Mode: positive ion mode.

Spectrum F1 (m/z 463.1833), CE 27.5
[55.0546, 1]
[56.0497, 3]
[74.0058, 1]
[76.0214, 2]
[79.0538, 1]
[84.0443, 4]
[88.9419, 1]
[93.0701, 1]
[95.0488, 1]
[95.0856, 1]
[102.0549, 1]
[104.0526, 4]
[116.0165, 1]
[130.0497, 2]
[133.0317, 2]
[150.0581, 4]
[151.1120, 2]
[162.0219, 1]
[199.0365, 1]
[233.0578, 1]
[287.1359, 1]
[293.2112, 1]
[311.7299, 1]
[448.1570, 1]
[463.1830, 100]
Low-mass fragments fit 151.1120 C10H15O+, 130.0497 C5H8NO3+, 102.0549 C4H8NO2+, 95.0488 C6H7O+, 84.0443 C4H6NO+, 79.0538 C6H7+, 56.0497 C3H6N+, 55.0546 C4H7+. Often a marker: 84.0443 (glutamate or glutamine fragment); isomers are possible. Formula candidates: C22H31N4O3S2+ 0.17.

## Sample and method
Source given for the study: Zea mays
Instrument: Q Exactive
Data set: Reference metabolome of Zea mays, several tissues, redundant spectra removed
